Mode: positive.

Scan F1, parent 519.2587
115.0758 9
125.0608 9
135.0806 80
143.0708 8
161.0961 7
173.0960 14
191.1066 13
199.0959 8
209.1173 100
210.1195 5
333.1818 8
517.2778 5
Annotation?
Best ion formula, uncertain: C28H39O9+. Estimated probability 0.57. Retention time: 253 s.
Peak formulas, by exact mass: m/z 115.0758 C6H11O2+; m/z 135.0806 C9H11O+; m/z 143.0708 C7H11O3+; m/z 161.0961 C11H13O+; m/z 173.0960 C12H13O+; m/z 191.1066 C12H15O2+; m/z 199.0959 C10H15O4+; m/z 209.1173 C12H17O3+

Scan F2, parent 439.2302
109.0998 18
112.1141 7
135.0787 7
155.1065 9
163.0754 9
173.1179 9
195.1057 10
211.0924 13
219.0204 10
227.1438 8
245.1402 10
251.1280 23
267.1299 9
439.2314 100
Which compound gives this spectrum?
By mass alone: 173.1179 C9H17O3+, 155.1065 C9H15O2+. Formula: undetermined. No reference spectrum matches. Retention time: 288 s.

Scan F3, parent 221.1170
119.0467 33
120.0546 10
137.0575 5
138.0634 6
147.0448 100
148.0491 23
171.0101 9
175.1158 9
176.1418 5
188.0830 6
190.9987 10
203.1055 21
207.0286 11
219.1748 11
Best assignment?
Likely formula C13H16O3 ([M+H]+, ion C13H17O3+). Estimated probability 0.81. Retention time: 346 s.
Peak formulas, by exact mass: m/z 147.0448 C9H7O2+ (C4H10O lost); m/z 203.1055 C13H15O2+ (H2O lost)

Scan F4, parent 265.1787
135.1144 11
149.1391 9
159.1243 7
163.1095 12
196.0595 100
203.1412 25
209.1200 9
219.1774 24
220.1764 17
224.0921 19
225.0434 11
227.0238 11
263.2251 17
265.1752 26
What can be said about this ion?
By mass alone: 149.1391 C5H17N4O+. Formula: undetermined. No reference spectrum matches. Retention time: 319 s.

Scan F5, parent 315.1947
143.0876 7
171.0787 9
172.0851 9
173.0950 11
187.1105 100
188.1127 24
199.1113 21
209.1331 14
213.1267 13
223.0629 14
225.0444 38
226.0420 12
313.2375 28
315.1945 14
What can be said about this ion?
Ion formula C20H27O3+; adduct and structure open. Retention time: 351 s.

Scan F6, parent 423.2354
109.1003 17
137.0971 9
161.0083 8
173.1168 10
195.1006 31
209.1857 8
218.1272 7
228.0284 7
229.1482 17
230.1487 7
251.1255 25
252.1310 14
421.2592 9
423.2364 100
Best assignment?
Best ion formula, uncertain: C21H36NaO7+. This scan alone may not settle the call. Retention time: 309 s.

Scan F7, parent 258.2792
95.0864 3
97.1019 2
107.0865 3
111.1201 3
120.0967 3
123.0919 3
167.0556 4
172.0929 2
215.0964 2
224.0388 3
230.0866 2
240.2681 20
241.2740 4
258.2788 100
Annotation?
Ion formula C16H36NO+; adduct and structure open. Retention time: 336 s.

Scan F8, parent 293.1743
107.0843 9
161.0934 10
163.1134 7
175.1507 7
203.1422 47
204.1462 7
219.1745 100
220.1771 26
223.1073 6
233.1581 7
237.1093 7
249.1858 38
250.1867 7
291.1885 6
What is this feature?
Best ion formula, uncertain: C17H25O4+. Estimated probability 0.69. Retention time: 351 s.
Peak formulas, by exact mass: m/z 203.1422 C14H19O+ (C3H6O3 lost); m/z 219.1745 C15H23O+ (C2H2O3 lost); m/z 249.1858 C16H25O2+ (CO2 lost)

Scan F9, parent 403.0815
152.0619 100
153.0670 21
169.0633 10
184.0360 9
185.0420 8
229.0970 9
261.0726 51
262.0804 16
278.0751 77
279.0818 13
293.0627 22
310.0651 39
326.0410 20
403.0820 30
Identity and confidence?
Likely formula C24H18O2S2 ([M+H]+, ion C24H19O2S2+). Class: Benzene and substituted derivatives. Estimated probability 0.73. Retention time: 298 s.
Peak formulas, by exact mass: m/z 152.0619 C12H8+•; m/z 185.0420 C12H9S+; m/z 261.0726 C18H13S+; m/z 262.0804 C18H14S+•; m/z 278.0751 C18H14OS+•; m/z 293.0627 C18H13O2S+; m/z 403.0820 precursor
Ranked candidates: 1-(benzenesulfinyl)-4-[4-(benzenesulfinyl)phenyl]benzene, O=S(c1ccccc1)c1ccc(-c2ccc(S(=O)c3ccccc3)cc2)cc1 as [M+H]+ (44%); O=S(c1ccccc1)c1ccc([S+](=O)(c2ccccc2)c2ccccc2)cc1 as [M]+ (in silico) (4%); other (52%)

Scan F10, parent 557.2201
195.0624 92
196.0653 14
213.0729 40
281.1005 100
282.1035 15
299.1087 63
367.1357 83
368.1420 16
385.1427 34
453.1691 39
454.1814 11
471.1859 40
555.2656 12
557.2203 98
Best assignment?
[M+Na]+ of C24H38O13, probably CC(O)CC(=O)OC(C)CC(=O)OC(C)CC(=O)OC(C)CC(=O)OC(C)CC(=O)OC(C)CC(=O)O. Estimated probability 0.76. Retention time: 277 s.
Peak formulas, by exact mass: m/z 195.0624 C8H12NaO4+; m/z 213.0729 C8H14NaO5+; m/z 299.1087 C12H20NaO7+; m/z 367.1357 C16H24NaO8+; m/z 471.1859 C22H31O11+ (C2H7NaO2 lost); m/z 557.2203 precursor
Ranked candidates for C24H38O13 [M+Na]+: CC(O)CC(=O)OC(C)CC(=O)OC(C)CC(=O)OC(C)CC(=O)OC(C)CC(=O)OC(C)CC(=O)O (76%); other (24%)

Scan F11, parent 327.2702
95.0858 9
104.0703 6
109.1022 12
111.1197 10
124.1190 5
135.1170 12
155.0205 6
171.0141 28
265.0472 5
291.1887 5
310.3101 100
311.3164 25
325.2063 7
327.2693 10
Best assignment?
By mass alone: 135.1170 C10H15+, 104.0703 C4H10NO2+, 95.0858 C7H11+. Formula: undetermined. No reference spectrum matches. Retention time: 376 s.

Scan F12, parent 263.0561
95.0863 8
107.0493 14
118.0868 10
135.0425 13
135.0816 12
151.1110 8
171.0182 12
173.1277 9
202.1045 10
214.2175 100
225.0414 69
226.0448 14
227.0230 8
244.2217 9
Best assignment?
By mass alone: 118.0868 C5H12NO2+, 107.0493 C7H7O+. Formula: undetermined. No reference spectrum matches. Retention time: 263 s.

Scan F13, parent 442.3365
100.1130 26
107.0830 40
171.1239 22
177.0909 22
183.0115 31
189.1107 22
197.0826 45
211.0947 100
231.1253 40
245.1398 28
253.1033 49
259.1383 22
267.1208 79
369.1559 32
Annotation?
Formula: undetermined. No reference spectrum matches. Retention time: 256 s.

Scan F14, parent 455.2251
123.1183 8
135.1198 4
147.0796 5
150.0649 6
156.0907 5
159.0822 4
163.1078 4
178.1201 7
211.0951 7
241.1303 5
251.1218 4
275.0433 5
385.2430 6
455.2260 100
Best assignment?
Ion formula C21H36NaO9+; adduct and structure open. This scan alone may not settle the call. Retention time: 274 s.

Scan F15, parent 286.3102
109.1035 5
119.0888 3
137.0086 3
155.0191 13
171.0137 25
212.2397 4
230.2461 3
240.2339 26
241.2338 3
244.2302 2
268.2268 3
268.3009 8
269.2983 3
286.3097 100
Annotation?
Best ion formula, uncertain: C18H40NO+. Retention time: 370 s.

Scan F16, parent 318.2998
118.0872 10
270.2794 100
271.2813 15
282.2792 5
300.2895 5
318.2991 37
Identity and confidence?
Likely formula C18H39NO3 ([M+H]+, ion C18H40NO3+). Estimated probability 0.78. Retention time: 335 s.
Peak formulas, by exact mass: m/z 270.2794 C17H36NO+ (CH4O2 lost); m/z 282.2792 C18H36NO+ (2 H2O lost); m/z 300.2895 C18H38NO2+ (H2O lost); m/z 318.2991 precursor

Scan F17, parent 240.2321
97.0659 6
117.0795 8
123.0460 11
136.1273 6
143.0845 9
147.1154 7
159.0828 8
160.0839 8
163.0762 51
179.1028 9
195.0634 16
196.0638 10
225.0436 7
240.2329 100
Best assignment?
Best ion formula, uncertain: C15H30NO+. Retention time: 289 s.

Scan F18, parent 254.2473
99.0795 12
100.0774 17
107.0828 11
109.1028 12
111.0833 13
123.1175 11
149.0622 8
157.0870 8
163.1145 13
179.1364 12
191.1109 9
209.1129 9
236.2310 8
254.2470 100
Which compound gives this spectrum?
Best ion formula, uncertain: C16H32NO+. Retention time: 304 s.

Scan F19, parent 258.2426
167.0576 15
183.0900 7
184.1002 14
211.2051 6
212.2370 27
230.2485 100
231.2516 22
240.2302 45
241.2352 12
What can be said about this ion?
Precursor loses CO to 230.2485, CH2O2 to 212.2370. Formula: undetermined. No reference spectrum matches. Retention time: 368 s.

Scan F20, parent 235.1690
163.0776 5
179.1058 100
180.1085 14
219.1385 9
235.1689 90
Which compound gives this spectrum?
Tentatively 3,5-Ditert-butyl-4-hydroxybenzaldehyde, CC(C)(C)c1cc(C=O)cc(C(C)(C)C)c1O (C15H22O2, [M+H]+). This scan alone may not settle the call. Estimated probability 0.68. Retention time: 360 s.
Peak formulas, by exact mass: m/z 179.1058 C11H15O2+ (C4H8 lost); m/z 219.1385 C14H19O2+ (CH4 lost); m/z 235.1689 precursor
Ranked candidates for C15H22O2 [M+H]+: 3,5-Ditert-butyl-4-hydroxybenzaldehyde, CC(C)(C)c1cc(C=O)cc(C(C)(C)C)c1O (68%); 3,5-Di-tert-butylsalicylaldehyde, CC(C)(C)c1cc(C=O)c(O)c(C(C)(C)C)c1 (17%); other (15%)

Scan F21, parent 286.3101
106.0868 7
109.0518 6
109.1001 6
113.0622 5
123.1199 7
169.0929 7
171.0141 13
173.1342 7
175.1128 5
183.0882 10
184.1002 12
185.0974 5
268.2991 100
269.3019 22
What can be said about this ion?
Likely formula C18H39NO ([M+H]+, ion C18H40NO+). Estimated probability 0.87. Retention time: 328 s.
Peak formulas, by exact mass: m/z 109.1001 C8H13+; m/z 268.2991 C18H38N+ (H2O lost)

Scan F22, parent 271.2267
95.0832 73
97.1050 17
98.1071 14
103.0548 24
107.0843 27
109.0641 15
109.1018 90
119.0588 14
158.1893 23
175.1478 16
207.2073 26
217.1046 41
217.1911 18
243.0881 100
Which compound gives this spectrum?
Ion formula C16H31O3+; adduct and structure open. This ion alone may not settle the call. Retention time: 360 s.

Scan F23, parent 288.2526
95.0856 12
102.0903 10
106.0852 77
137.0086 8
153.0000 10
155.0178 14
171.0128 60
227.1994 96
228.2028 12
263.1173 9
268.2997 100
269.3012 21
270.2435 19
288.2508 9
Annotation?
Best ion formula, uncertain: C16H34NO3+. Some main peaks are unassigned, so the spectrum may be mixed. Retention time: 326 s.

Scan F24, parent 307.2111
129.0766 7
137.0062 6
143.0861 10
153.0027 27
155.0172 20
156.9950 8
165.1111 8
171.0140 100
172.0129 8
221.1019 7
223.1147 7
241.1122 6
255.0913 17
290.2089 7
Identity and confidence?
Formula: undetermined. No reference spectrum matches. Retention time: 230 s.

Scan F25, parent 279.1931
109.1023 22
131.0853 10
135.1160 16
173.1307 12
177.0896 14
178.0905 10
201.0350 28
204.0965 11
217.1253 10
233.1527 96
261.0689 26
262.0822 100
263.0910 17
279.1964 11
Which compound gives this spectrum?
By mass alone: 135.1160 C10H15+. Formula: undetermined. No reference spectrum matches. Retention time: 324 s.

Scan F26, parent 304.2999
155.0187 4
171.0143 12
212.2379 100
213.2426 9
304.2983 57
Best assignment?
Tentatively Benzododecinium, CCCCCCCCCCCC[N+](C)(C)Cc1ccccc1 or a related isomer (C21H38N, [M]+). Estimated probability 0.56. Retention time: 361 s.
Peak formulas, by exact mass: m/z 212.2379 C14H30N+ (C7H8 lost); m/z 304.2983 precursor
Ranked candidates for C21H38N [M]+: Benzododecinium, CCCCCCCCCCCC[N+](C)(C)Cc1ccccc1 (56%); benzyl-decyl-diethylazanium, CCCCCCCCCC[N+](CC)(CC)Cc1ccccc1 (3%); other (41%)

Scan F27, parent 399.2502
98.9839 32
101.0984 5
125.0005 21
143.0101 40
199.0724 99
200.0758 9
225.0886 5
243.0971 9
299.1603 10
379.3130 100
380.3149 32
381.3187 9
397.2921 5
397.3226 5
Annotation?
Ion formula C18H40O7P+; adduct and structure open. Class: Organic phosphoric acids and derivatives. Estimated probability 0.98. Retention time: 378 s.
Peak formulas, by exact mass: m/z 98.9839 H4O4P+; m/z 125.0005 C2H6O4P+; m/z 143.0101 C2H8O5P+; m/z 199.0724 C6H16O5P+; m/z 225.0886 C8H18O5P+; m/z 299.1603 C12H28O6P+

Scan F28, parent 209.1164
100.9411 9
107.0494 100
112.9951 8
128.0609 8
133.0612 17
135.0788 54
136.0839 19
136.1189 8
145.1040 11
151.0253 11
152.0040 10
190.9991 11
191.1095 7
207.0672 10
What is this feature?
Likely formula C12H16O3 ([M+H]+, ion C12H17O3+). Some main peaks are unassigned, so the spectrum may be mixed. Retention time: 239 s.

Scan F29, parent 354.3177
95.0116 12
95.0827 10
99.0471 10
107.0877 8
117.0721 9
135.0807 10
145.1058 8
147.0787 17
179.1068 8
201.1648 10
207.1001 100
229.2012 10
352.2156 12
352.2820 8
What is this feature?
By mass alone: 135.0807 C9H11O+. Formula: undetermined. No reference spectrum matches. Retention time: 307 s.

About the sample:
Mass spectrometer: maXis
Run type: blank
Method: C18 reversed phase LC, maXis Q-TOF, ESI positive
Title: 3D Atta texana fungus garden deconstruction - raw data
